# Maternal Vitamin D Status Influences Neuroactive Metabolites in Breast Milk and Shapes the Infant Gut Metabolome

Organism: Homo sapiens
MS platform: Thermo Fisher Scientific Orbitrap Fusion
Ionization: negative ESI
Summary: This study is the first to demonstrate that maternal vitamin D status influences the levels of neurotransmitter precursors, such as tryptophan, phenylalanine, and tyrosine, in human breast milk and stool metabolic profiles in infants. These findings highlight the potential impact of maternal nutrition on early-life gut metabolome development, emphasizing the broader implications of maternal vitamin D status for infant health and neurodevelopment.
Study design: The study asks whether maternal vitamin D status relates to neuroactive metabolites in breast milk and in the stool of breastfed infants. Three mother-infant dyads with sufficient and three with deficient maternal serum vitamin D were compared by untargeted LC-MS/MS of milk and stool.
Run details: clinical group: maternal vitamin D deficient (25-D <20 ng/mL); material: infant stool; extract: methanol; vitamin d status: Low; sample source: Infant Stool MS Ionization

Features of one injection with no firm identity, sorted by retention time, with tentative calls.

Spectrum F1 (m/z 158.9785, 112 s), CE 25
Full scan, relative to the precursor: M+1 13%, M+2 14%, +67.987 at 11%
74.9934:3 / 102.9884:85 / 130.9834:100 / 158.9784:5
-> Likely inorganic or metal-containing ion. This scan alone may not settle the call. Estimated probability 0.78.

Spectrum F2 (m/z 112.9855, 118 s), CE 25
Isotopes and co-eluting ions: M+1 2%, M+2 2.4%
54.5593:7 / 60.1419:6 / 67.8618:6 / 68.9953:100 CF3- loss of CO2 / 69.0342:11 / 105.5565:7 / 112.9854:12 precursor
-> [M-H]- of C2HF3O2, probably Trifluoroacetic acid, O=C(O)C(F)(F)F. Class: Carboxylic acids and derivatives. This scan alone may not settle the call. Estimated probability 0.77.
Possible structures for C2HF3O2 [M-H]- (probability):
- Trifluoroacetic acid, O=C(O)C(F)(F)F (0.77)
- none of these (0.23)

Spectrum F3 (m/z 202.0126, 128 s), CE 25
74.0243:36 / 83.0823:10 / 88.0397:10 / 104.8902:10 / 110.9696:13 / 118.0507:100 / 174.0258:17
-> Formula: undetermined. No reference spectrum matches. The spectrum may be mixed.

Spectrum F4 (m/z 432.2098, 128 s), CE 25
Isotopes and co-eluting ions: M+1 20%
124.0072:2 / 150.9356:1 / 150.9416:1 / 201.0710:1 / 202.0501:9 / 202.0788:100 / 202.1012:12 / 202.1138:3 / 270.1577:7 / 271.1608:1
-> Candidate ion formulas, none certain: C19H35N3O4PS-, score 0.33. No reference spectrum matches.

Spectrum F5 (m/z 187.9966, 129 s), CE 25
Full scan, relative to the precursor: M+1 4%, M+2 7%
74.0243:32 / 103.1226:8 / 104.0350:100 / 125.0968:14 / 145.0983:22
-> Formula: undetermined. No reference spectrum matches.

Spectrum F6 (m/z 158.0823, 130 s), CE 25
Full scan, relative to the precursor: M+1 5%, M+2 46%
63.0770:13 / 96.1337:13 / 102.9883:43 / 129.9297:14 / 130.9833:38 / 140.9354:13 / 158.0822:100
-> Ion formula probably C7H12NO3-. Much of the strong signal is not assigned to this ion.

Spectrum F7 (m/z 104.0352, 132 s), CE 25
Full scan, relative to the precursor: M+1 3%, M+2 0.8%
59.0134:8 C2H3O2- loss of CH3NO / 72.0087:3 / 74.0243:100 C2H4NO2- loss of CH2O / 104.0350:46 precursor
-> Tentatively SERINE, NC(CO)C(=O)O (C3H7NO3, [M-H]-). Class: Carboxylic acids and derivatives. Estimated probability 0.66.
Possible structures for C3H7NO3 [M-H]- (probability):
- SERINE, NC(CO)C(=O)O (0.66)
- 2,3-dihydroxypropanamide, NC(=O)C(O)CO (0.08)
- none of these (0.26)

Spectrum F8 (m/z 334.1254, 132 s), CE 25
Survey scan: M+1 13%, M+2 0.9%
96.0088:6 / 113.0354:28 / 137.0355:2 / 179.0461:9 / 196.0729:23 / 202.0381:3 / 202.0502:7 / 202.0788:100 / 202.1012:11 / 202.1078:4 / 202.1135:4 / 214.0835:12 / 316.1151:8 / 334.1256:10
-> Ion formula probably C12H20N3O8-.

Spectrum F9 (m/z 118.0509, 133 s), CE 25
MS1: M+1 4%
71.0500:3 / 72.0088:2 / 73.0291:11 C3H5O2- loss of CH3NO / 74.0243:100 C2H4NO2- loss of C2H4O / 99.9255:36 / 100.9256:10 / 118.0507:32 precursor
-> Ion C4H8NO3-, likely [M-H]- of C4H9NO3; structure open. This scan alone may not settle the call. Estimated probability 0.92.
Possible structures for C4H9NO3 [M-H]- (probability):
- threonine, CC(O)C(N)C(=O)O (0.41)
- 2,3-dihydroxybutanamide, CC(O)C(O)C(N)=O (0.07)
- none of these (0.52)

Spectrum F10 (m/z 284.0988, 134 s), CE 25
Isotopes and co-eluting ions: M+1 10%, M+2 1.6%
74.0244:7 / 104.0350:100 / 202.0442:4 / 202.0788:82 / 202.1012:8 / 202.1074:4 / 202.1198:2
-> Neutral losses: C6H12O6 to 104.0350. Formula: undetermined. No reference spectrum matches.

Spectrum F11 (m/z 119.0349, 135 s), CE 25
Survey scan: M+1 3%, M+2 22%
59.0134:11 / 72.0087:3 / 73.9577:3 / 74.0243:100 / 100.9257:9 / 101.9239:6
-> Composition C4H7O4-; not identified further. Much of the strong signal is not assigned to this ion.

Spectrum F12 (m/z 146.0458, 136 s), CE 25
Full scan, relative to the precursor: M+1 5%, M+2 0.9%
85.0292:1 / 102.0557:100 C4H8NO2- loss of CO2 / 128.0351:49 C5H6NO3- loss of H2O / 146.0457:48 precursor
-> [M-H]- of C5H9NO4, probably glutamic acid, NC(CCC(=O)O)C(=O)O. Class: Carboxylic acids and derivatives. Estimated probability 0.76.
Possible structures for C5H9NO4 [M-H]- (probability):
- glutamic acid, NC(CCC(=O)O)C(=O)O (0.76)
- none of these (0.24)

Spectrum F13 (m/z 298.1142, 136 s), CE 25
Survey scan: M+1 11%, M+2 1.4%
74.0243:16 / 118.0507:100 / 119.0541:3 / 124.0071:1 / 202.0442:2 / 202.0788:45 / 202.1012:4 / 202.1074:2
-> Neutral losses: C6H12O6 to 118.0507. Formula: undetermined. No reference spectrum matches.

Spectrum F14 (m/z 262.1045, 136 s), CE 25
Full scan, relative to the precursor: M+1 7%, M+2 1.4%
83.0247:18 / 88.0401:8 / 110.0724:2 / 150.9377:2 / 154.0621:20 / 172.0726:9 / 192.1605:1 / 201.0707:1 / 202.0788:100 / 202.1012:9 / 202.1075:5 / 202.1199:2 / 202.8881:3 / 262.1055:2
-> Formula: undetermined. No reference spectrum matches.

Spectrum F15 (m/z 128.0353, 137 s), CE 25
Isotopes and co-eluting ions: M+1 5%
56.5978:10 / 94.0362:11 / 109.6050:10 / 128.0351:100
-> Composition C5H6NO3-; not identified further. This ion alone may not settle the call.

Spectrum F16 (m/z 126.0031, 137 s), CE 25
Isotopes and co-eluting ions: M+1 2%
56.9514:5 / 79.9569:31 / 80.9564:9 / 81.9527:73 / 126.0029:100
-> Likely inorganic or metal-containing ion. Estimated probability 0.80.

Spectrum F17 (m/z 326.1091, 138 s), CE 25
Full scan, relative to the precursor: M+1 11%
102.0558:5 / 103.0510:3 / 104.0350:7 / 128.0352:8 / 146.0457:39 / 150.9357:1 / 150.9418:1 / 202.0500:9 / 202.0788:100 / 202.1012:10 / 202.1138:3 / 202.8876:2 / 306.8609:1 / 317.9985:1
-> Composition C11H20NO10-; not identified further. This ion alone may not settle the call.

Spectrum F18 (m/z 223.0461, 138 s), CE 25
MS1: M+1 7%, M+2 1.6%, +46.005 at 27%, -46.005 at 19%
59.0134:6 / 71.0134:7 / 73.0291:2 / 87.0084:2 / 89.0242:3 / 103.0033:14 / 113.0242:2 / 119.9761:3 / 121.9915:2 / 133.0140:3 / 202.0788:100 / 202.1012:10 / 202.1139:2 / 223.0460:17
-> Ion formula probably C7H11O8-. Much of the strong signal is not assigned to this ion.

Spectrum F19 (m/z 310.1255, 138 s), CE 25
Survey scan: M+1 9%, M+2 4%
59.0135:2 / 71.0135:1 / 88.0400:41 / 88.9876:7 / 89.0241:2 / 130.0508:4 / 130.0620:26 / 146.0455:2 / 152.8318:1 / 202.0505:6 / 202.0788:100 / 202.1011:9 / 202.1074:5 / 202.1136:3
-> Neutral losses: C6H12O6 to 130.0620. Formula: undetermined. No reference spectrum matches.

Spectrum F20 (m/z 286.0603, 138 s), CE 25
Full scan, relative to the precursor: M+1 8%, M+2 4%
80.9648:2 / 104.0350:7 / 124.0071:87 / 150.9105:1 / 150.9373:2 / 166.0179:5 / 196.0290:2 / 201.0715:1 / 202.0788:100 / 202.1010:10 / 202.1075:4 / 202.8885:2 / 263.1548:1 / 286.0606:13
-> Neutral losses: C6H10O5 to 124.0071. Formula: undetermined. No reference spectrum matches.

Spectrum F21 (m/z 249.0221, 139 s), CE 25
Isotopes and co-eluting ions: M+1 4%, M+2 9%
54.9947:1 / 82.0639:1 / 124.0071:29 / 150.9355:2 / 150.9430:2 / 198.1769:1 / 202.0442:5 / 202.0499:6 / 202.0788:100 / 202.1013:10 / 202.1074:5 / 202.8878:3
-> Composition C4H13N2O6S2-; not identified further. This ion alone may not settle the call. Much of the strong signal is not assigned to this ion.

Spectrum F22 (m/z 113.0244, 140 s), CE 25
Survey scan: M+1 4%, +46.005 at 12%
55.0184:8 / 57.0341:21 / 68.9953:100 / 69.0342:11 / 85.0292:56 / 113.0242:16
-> Ion C5H5O3-, likely [M-H]- of C5H6O3; structure open.

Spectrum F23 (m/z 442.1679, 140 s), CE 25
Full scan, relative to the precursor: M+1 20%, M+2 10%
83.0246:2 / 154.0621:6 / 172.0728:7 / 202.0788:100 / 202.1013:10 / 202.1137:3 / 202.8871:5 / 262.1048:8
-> Formula: undetermined. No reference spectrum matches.

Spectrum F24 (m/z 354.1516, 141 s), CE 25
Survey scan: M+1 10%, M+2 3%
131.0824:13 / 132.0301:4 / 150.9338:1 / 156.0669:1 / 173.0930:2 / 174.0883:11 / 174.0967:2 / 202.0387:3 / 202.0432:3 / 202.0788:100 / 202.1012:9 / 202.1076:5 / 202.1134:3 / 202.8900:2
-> Neutral losses: C6H12O6 to 174.0883. Formula: undetermined. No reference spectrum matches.

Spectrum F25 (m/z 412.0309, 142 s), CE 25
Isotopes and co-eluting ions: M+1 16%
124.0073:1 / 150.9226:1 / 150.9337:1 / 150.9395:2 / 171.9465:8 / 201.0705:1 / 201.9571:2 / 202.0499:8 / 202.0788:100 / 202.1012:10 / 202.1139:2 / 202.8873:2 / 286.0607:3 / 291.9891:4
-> Likely copper adduct ion: CuC13H19NO10-. Estimated probability 0.52.

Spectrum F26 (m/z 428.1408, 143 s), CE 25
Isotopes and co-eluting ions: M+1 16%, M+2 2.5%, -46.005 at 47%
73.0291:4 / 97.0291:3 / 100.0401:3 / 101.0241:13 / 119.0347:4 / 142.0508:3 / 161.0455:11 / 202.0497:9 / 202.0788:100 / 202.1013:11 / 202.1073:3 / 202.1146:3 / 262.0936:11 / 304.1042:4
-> Formula: undetermined. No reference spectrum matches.

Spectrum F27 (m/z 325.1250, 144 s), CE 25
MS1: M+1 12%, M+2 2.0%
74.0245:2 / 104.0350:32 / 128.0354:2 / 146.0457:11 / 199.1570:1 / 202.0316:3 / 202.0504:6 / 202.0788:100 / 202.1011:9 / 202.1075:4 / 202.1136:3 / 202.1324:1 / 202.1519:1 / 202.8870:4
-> Formula: undetermined. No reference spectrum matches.

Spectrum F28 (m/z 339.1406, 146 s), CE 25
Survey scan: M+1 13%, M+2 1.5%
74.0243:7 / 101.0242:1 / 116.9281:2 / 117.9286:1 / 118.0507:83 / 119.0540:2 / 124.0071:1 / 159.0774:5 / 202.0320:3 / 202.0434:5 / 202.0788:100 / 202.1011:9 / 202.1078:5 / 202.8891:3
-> Formula: undetermined. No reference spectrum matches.

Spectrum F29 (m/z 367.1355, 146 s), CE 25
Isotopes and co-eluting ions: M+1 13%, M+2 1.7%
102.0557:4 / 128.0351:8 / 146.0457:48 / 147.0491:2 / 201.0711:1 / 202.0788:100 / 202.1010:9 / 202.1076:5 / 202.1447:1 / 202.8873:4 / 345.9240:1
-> Formula: undetermined. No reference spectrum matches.
